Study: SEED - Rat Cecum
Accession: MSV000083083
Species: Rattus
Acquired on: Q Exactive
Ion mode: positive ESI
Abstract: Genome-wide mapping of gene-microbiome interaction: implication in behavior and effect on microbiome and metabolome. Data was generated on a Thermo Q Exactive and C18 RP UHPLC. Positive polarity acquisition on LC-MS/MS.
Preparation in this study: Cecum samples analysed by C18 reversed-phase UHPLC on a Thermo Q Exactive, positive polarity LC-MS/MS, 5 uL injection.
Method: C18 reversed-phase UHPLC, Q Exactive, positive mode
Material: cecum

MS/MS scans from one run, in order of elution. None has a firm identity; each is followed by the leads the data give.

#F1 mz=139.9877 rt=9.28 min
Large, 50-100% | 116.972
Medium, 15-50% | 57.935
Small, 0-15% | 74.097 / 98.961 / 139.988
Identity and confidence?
Likely inorganic or metal-containing ion. A better scan would help confirm this. Estimated probability 0.78.

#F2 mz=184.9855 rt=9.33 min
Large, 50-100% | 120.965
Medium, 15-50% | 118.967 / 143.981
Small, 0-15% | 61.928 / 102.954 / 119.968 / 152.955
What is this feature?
Likely inorganic or metal-containing ion. Estimated probability 0.80.

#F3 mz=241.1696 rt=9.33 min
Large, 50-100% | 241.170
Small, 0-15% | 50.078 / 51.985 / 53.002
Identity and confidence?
Tentative composition C16H21N2+. A better scan would help confirm this.

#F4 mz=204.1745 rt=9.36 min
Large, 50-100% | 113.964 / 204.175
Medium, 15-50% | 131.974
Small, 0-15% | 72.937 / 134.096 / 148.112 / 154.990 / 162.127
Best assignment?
Tentative composition C14H22N+. A better scan would help confirm this.

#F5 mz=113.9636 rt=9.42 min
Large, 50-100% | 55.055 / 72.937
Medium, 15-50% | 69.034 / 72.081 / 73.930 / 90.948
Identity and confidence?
Probably not a sample metabolite as such: iron adduct ion, FeC2H4NO+. Estimated probability 0.97.

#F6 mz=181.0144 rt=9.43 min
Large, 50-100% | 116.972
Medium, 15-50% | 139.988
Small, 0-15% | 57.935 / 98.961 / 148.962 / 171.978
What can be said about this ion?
Likely inorganic or metal-containing ion. Estimated probability 0.80.

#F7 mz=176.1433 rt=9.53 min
Large, 50-100% | 176.143 [C12H18N+ precursor]
Small, 0-15% | 66.016 / 134.097 [C9H12N+ (C3H6 lost)]
Which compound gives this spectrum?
The ion is C12H18N+. A better scan would help confirm this. Estimated probability 0.98.

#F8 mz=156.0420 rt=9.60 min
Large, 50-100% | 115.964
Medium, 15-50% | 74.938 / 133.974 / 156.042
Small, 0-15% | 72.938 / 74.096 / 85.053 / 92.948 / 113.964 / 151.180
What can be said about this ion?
Likely inorganic or metal-containing ion. Estimated probability 0.80.

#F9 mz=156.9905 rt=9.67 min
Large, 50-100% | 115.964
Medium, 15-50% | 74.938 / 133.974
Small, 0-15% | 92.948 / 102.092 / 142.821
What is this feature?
Likely inorganic or metal-containing ion. Estimated probability 0.80.

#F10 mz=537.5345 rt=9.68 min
Large, 50-100% | 282.278 [C18H36NO+]
Medium, 15-50% | 281.294 [C18H37N2+] / 299.306 [C18H39N2O+]
Small, 0-15% | 59.913 / 102.945 / 125.881 / 283.284 / 489.910 / 518.522
Which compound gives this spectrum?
[M+H]+ of C34H68N2O2; a weak lead is N-[2-(hexadecanoylamino)ethyl]hexadecanamide, CCCCCCCCCCCCCCCC(=O)NCCNC(=O)CCCCCCCCCCCCCCC or something close to it. Likely class: Fatty Acyls. Estimated probability 0.67.
Ranked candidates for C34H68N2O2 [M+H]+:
  67% N-[2-(hexadecanoylamino)ethyl]hexadecanamide, CCCCCCCCCCCCCCCC(=O)NCCNC(=O)CCCCCCCCCCCCCCC
  33% none of these

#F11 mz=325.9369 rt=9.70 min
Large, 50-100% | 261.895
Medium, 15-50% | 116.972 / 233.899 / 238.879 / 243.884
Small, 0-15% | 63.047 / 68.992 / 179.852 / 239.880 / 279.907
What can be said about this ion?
Likely inorganic or metal-containing ion. Estimated probability 0.80.

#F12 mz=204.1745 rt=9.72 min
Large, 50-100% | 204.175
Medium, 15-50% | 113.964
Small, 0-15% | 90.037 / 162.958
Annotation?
Tentative composition C14H22N+. A better scan would help confirm this.

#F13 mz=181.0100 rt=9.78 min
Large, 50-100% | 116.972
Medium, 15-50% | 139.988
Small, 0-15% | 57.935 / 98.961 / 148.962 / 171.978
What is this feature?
Likely inorganic or metal-containing ion. Estimated probability 0.80.

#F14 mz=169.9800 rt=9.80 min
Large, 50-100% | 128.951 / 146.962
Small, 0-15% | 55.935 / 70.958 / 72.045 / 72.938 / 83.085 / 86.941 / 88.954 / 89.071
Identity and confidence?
Likely inorganic or metal-containing ion. Estimated probability 0.80.

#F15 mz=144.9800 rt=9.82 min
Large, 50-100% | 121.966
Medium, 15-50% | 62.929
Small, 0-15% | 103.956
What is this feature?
Likely inorganic or metal-containing ion. A better scan would help confirm this. Estimated probability 0.78.

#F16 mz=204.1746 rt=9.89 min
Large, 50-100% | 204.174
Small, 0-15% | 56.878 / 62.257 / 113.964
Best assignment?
The ion is C14H22N+. A better scan would help confirm this.

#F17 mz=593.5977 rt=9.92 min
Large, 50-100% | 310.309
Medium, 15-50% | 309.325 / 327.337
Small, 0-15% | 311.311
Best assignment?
The ion is C38H77N2O2+.

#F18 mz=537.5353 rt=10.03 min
Large, 50-100% | 282.279 [C18H36NO+]
Medium, 15-50% | 281.295 [C18H37N2+] / 299.304
Small, 0-15% | 96.133 / 208.168 / 283.283 / 455.163 / 460.760 / 466.500
Which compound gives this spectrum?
[M+H]+ of C34H68N2O2; a weak lead is N-[2-(hexadecanoylamino)ethyl]hexadecanamide, CCCCCCCCCCCCCCCC(=O)NCCNC(=O)CCCCCCCCCCCCCCC or something close to it. Likely class: Fatty Acyls. Estimated probability 0.67.
Ranked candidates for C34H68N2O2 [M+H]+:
  67% N-[2-(hexadecanoylamino)ethyl]hexadecanamide, CCCCCCCCCCCCCCCC(=O)NCCNC(=O)CCCCCCCCCCCCCCC
  33% none of these

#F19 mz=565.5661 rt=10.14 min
Large, 50-100% | 282.278 [C18H36NO+] / 310.309 [C20H40NO+]
Medium, 15-50% | 281.295 [C18H37N2+] / 299.305 [C18H39N2O+] / 309.326 [C20H41N2+] / 327.336 [C20H43N2O+]
Small, 0-15% | 283.282 / 311.313 / 565.568 [C36H73N2O2+ precursor]
What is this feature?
Likely N-[2-(hexadecanoylamino)ethyl]octadecanamide, CCCCCCCCCCCCCCCCCC(=O)NCCNC(=O)CCCCCCCCCCCCCCC or a close isomer (C36H72N2O2, [M+H]+). Likely class: Fatty Acyls. Estimated probability 0.73.
Ranked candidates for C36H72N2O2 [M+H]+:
  73% N-[2-(hexadecanoylamino)ethyl]octadecanamide, CCCCCCCCCCCCCCCCCC(=O)NCCNC(=O)CCCCCCCCCCCCCCC
  27% none of these

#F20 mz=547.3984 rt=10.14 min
Large, 50-100% | 193.013 [C9H5O5+] / 305.137
Medium, 15-50% | 57.070 [C4H9+] / 71.086 [C5H11+]
Small, 0-15% | 108.906 / 132.034 / 307.141 / 454.728 / 499.193 / 509.130
Annotation?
C33H55O6+; most likely C33H54O6 as [M+H]+. No structure assigned. Likely class: Benzene and substituted derivatives. Estimated probability 0.98.
Ranked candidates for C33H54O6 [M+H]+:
  30% Tris(2-ethylhexyl)trimellitate, CCCCC(CC)COC(=O)c1ccc(C(=O)OCC(CC)CCCC)c(C(=O)OCC(CC)CCCC)c1
  12% tris(6-methylheptyl) benzene-1,2,4-tricarboxylate, CC(C)CCCCCOC(=O)c1ccc(C(=O)OCCCCCC(C)C)c(C(=O)OCCCCCC(C)C)c1
  11% trioctyl benzene-1,2,4-tricarboxylate, CCCCCCCCOC(=O)c1ccc(C(=O)OCCCCCCCC)c(C(=O)OCCCCCCCC)c1
  4% tris(2-ethylhexyl) benzene-1,2,3-tricarboxylate, CCCCC(CC)COC(=O)c1cccc(C(=O)OCC(CC)CCCC)c1C(=O)OCC(CC)CCCC
  4% tris(6-methylheptyl) benzene-1,2,3-tricarboxylate, CC(C)CCCCCOC(=O)c1cccc(C(=O)OCCCCCC(C)C)c1C(=O)OCCCCCC(C)C
  39% none of these

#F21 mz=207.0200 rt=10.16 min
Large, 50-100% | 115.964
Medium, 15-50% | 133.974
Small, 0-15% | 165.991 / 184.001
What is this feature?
Likely inorganic or metal-containing ion. A better scan would help confirm this. Estimated probability 0.78.

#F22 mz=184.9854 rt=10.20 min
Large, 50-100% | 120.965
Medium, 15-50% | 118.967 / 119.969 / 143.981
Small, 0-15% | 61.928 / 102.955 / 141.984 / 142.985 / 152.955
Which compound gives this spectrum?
Likely inorganic or metal-containing ion. Estimated probability 0.80.

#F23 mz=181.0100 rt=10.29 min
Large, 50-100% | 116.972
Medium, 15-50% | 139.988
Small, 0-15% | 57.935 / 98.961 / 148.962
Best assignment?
Likely inorganic or metal-containing ion. Estimated probability 0.80.

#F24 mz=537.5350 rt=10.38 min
Large, 50-100% | 282.278 [C18H36NO+]
Medium, 15-50% | 281.295 [C18H37N2+]
Small, 0-15% | 53.976 / 246.810 / 299.306 [C18H39N2O+]
What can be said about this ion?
Likely N-[2-(hexadecanoylamino)ethyl]hexadecanamide, CCCCCCCCCCCCCCCC(=O)NCCNC(=O)CCCCCCCCCCCCCCC or a close isomer (C34H68N2O2, [M+H]+). Estimated probability 0.72.
Ranked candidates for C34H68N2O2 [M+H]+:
  72% N-[2-(hexadecanoylamino)ethyl]hexadecanamide, CCCCCCCCCCCCCCCC(=O)NCCNC(=O)CCCCCCCCCCCCCCC
  4% 2-hexyl-N-[2-(2-hexyldecanoylamino)ethyl]decanamide, CCCCCCCCC(CCCCCC)C(=O)NCCNC(=O)C(CCCCCC)CCCCCCCC
  24% none of these

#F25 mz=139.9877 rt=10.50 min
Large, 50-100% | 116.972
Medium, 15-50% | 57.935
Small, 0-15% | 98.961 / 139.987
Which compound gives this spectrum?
Likely inorganic or metal-containing ion. Estimated probability 0.80.

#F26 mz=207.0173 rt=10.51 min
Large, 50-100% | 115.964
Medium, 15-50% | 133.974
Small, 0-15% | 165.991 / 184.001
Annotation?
Likely inorganic or metal-containing ion. Estimated probability 0.80.

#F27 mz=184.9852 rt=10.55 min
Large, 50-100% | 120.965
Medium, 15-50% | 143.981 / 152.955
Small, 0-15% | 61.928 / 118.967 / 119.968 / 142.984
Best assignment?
Likely inorganic or metal-containing ion. Estimated probability 0.80.

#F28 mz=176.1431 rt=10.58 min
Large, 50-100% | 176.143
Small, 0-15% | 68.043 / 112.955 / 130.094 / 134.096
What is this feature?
The ion is C12H18N+.

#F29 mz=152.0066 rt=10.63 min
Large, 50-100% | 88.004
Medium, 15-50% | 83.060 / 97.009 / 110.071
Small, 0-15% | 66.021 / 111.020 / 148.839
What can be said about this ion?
Unassigned.

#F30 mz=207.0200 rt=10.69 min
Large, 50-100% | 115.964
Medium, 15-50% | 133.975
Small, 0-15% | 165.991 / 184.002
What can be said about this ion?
Likely inorganic or metal-containing ion. A better scan would help confirm this. Estimated probability 0.78.
